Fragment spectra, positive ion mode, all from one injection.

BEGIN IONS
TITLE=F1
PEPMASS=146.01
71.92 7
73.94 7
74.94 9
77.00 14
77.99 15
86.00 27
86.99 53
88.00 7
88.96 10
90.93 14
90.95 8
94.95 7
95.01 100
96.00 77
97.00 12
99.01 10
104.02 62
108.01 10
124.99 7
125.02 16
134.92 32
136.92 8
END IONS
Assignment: Reads as inorganic or metal-containing ion. A better scan would help confirm this. RT 173 s.

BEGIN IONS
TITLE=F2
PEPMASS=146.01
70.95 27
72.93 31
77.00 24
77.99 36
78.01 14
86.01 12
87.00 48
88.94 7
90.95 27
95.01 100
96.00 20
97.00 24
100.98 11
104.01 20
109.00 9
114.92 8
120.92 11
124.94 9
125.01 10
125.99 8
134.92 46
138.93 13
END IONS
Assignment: Reads as inorganic or metal-containing ion. A better scan would help confirm this. RT 174 s.

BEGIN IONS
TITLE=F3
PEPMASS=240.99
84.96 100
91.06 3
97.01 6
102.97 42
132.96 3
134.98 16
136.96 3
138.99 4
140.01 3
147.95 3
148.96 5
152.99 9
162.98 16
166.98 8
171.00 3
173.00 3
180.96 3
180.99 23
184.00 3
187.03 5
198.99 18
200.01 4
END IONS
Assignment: Reads as inorganic or metal-containing ion. RT 184 s.

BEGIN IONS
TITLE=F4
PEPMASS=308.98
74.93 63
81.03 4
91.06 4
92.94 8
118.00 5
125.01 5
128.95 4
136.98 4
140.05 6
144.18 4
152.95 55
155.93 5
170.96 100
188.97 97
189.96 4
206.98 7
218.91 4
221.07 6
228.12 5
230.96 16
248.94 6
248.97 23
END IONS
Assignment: Reads as inorganic or metal-containing ion. RT 184 s.

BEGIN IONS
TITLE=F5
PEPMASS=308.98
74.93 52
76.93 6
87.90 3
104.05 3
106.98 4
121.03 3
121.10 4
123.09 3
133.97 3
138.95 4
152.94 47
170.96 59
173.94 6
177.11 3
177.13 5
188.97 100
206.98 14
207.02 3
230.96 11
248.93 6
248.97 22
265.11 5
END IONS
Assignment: Reads as inorganic or metal-containing ion. RT 187 s.

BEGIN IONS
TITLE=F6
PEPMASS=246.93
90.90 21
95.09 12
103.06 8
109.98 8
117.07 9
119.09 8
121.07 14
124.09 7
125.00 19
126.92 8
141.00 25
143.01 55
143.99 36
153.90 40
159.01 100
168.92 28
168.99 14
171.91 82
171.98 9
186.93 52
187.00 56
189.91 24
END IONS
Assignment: Reads as inorganic or metal-containing ion. A better scan would help confirm this. RT 190 s.

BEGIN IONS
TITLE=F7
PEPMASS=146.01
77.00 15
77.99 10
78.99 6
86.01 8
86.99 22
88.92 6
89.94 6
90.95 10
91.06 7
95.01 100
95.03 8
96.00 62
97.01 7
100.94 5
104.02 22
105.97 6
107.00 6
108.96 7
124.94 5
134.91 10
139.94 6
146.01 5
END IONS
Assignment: Reads as inorganic or metal-containing ion. A better scan would help confirm this. RT 191 s.

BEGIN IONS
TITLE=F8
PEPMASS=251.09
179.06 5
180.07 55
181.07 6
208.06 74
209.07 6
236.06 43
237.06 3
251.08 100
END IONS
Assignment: Likely calcium adduct ion: CaC11H17NO3+. RT 197 s.

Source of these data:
Acquired on: Maxis II HD Bruker q-TOF
Preparation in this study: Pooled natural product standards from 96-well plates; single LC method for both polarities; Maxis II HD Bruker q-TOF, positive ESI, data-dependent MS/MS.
This injection: run type: standard
Project: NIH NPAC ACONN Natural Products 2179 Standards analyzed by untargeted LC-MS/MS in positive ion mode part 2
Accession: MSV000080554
